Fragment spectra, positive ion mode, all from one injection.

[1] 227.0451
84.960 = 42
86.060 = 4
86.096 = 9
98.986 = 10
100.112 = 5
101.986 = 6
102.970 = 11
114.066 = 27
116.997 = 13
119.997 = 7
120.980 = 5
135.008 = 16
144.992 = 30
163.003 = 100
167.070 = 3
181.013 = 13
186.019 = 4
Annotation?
Unassigned. Eluted at 4.1 min.

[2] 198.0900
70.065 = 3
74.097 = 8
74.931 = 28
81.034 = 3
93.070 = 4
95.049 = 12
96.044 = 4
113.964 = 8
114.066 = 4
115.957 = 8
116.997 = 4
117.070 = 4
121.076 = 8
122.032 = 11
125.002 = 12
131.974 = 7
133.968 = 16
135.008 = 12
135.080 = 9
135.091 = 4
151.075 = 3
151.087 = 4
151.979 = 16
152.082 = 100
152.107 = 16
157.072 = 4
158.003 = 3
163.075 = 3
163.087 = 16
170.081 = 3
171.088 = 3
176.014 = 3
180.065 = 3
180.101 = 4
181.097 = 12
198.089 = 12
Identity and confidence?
Best ion formula, uncertain: C13H12NO+. Possibly formed in the source. Eluted at 4.7 min.

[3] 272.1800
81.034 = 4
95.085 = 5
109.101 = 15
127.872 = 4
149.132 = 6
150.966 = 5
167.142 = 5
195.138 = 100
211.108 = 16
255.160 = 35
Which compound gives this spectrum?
Low-mass fragments fit 149.132 C11H17+, 109.101 C8H13+. Eluted at 4.7 min.

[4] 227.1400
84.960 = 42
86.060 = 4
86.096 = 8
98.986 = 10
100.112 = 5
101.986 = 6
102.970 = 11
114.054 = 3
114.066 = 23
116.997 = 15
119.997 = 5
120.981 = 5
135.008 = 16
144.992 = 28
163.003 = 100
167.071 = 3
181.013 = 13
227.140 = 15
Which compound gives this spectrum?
Best ion formula, uncertain: C14H20NaO+. This ion alone may not settle the call. Some main peaks are unassigned, so the spectrum may be mixed. Eluted at 3.8 min.

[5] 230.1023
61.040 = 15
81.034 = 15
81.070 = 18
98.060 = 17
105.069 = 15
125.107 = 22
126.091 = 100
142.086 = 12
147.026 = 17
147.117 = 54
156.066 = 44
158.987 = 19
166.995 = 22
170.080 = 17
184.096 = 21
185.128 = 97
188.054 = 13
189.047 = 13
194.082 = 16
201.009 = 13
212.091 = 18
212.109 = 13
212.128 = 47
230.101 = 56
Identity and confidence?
Best ion formula, uncertain: C10H16NO5+. This spectrum alone may not be enough to confirm it. Eluted at 4.4 min.

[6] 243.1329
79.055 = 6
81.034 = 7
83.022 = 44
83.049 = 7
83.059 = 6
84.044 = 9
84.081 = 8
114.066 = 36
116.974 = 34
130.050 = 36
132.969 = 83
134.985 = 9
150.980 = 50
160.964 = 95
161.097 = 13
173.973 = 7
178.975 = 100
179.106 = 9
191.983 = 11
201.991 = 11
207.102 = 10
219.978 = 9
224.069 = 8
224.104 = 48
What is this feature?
Low-mass fragments fit 130.050 C5H8NO3+, 84.081 C5H10N+, 84.044 C4H6NO+, 83.049 C5H7O+, 81.034 C5H5O+, 79.055 C6H7+. Eluted at 4.2 min.

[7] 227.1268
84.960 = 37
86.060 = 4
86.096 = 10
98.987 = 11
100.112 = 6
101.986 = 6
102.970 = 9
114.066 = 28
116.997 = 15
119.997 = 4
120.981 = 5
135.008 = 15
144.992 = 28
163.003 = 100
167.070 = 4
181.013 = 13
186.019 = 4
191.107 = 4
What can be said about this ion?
Best ion formula, uncertain: C12H19O4+. Possibly formed in the source. Some main peaks are unassigned, so the spectrum may be mixed. Eluted at 4.1 min.

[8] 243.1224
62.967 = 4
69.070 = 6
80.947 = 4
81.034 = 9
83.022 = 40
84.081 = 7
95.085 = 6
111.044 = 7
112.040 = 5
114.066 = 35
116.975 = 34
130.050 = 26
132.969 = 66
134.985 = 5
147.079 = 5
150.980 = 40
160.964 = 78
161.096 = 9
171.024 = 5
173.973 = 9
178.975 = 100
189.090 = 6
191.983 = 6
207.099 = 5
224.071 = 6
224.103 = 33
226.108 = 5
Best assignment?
Low-mass fragments fit 114.066 C4H8N3O+, 111.044 C6H7O2+, 95.085 C7H11+, 84.081 C5H10N+, 81.034 C5H5O+, 69.070 C5H9+. Eluted at 4.7 min.

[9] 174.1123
61.040 = 4
69.034 = 9 C4H5O+
69.070 = 4 C5H9+
76.039 = 7 C2H6NO2+ (C6H10O lost)
81.070 = 4 C6H9+ (C2H7NO3 lost)
82.065 = 19 C5H8N+ (C3H8O3 lost)
84.045 = 4 C4H6NO+ (C4H10O2 lost)
84.081 = 4 C5H10N+ (C3H6O3 lost)
85.065 = 4 C5H9O+ (C3H7NO2 lost)
86.060 = 11 C4H8NO+ (C4H8O2 lost)
86.096 = 30 C5H12N+ (C3H4O3 lost)
89.964 = 8
92.900 = 4
97.028 = 9 C5H5O2+ (C3H11NO lost)
98.096 = 5 C6H12N+ (C2H4O3 lost)
100.039 = 9 C4H6NO2+ (C4H10O lost)
100.075 = 20 C5H10NO+ (C3H6O2 lost)
110.060 = 3 C6H8NO+ (C2H8O2 lost)
113.964 = 18
114.055 = 13 C5H8NO2+ (C3H8O lost)
114.092 = 10 C6H12NO+ (C2H4O2 lost)
122.019 = 16
128.071 = 29 C6H10NO2+ (C2H6O lost)
128.107 = 28 C7H14NO+ (CH2O2 lost)
130.065 = 13
131.974 = 11
132.066 = 9 C5H10NO3+ (C3H6 lost)
132.969 = 12
146.060 = 32
150.014 = 19
150.980 = 9
151.938 = 11
156.066 = 4
156.102 = 30 C8H14NO2+ (H2O lost)
156.970 = 4
174.113 = 100 C8H16NO3+ precursor
Best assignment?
C8H16NO3+; most likely C8H15NO3 as [M+H]+. No structure assigned. Eluted at 4.3 min.
Candidates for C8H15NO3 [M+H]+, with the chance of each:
- N-acetyl-l-leucine, CC(=O)NC(CC(C)C)C(=O)O (0.15)
- N-Acetyl-allo-isoleucine, CCC(C)C(NC(C)=O)C(=O)O (0.04)
- N-acetyl-d-norleucine, CCCCC(NC(C)=O)C(=O)O (0.04)
- not listed (0.77)

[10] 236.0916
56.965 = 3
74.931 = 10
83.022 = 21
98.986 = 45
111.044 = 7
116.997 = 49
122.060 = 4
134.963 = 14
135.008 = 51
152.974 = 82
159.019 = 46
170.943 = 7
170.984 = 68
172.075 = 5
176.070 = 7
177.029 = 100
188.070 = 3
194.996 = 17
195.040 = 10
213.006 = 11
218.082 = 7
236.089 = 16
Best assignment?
Probably not a sample metabolite as such: calcium adduct ion, CaC6H18N3O4+. Eluted at 4.7 min.

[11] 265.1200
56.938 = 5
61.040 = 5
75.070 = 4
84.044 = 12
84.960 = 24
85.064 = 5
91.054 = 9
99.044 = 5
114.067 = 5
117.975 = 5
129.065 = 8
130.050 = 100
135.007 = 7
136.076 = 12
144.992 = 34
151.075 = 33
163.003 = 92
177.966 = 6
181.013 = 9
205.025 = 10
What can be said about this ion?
Low-mass fragments fit 136.076 C8H10NO+, 130.050 C5H8NO3+, 129.065 C5H9N2O2+, 91.054 C7H7+, 84.044 C4H6NO+. Eluted at 5.0 min.

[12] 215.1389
72.081 = 100 C4H10N+
81.034 = 19 C5H5O+
81.070 = 3
83.049 = 3
91.054 = 3
98.986 = 4
111.044 = 4
113.964 = 6
116.997 = 3
132.890 = 5
133.101 = 3
135.008 = 5
137.061 = 3
137.071 = 11 C7H9N2O+ (C3H10O2 lost)
142.086 = 11 C7H12NO2+ (C3H7NO lost)
150.007 = 3
151.075 = 4 C9H11O2+ (CH8N2O lost)
151.112 = 4
151.938 = 11
155.070 = 4
168.102 = 3
170.117 = 5 C9H16NO2+ (CH3NO lost)
173.997 = 3
174.103 = 15
178.086 = 3
215.140 = 12 C10H19N2O3+ precursor
What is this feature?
Best ion formula, uncertain: C10H19N2O3+. Eluted at 3.9 min.

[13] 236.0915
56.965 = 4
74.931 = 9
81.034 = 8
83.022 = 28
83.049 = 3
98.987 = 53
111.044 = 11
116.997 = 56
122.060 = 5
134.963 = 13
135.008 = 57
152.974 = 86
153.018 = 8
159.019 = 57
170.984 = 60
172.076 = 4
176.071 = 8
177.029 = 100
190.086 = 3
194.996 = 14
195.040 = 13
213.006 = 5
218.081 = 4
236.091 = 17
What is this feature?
Probably not a sample metabolite as such: calcium adduct ion, CaC6H18N3O4+. Eluted at 4.1 min.

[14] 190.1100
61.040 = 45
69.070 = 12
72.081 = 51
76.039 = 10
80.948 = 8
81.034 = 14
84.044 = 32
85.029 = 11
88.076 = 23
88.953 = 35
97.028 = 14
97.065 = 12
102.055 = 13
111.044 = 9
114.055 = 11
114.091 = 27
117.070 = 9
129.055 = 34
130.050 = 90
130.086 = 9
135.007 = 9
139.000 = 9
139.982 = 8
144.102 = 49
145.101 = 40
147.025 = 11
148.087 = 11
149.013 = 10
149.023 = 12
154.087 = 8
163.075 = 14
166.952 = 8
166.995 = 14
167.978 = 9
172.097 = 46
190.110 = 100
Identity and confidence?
Low-mass fragments fit 148.087 C8H10N3+, 145.101 C11H13+, 117.070 C9H9+, 72.081 C4H10N+, 69.070 C5H9+. Eluted at 4.8 min.

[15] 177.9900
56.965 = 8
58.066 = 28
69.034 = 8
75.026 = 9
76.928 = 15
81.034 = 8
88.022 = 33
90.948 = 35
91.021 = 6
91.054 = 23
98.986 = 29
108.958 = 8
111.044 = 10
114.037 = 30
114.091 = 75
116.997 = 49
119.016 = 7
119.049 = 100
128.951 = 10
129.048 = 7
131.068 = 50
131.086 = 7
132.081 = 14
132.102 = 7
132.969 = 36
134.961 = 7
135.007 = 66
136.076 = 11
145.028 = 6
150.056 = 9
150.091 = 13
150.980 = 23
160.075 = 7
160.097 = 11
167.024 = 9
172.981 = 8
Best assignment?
Losses from the precursor: HCN to 150.980, CH3NO to 132.969. Low-mass fragments fit 69.034 C4H5O+. Eluted at 4.3 min.

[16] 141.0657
56.965 = 7
61.040 = 19
68.008 = 5
77.013 = 14 C4HN2+ (C2H8O2 lost)
86.018 = 5
89.018 = 31
95.060 = 20 C5H7N2+ (CH2O2 lost)
98.024 = 100 C4H4NO2+ (C2H5N lost)
98.986 = 5
107.029 = 12
116.997 = 9
124.076 = 6
135.008 = 13
141.066 = 23 C6H9N2O2+ precursor
Which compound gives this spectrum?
C6H9N2O2+; most likely C6H8N2O2 as [M+H]+. No structure assigned. Eluted at 4.8 min.

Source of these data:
Instrument: Q Exactive
Run type: blank
Method: C18 RP-UHPLC positive mode, Q Exactive
Project: SEED Grants - - Urine
MassIVE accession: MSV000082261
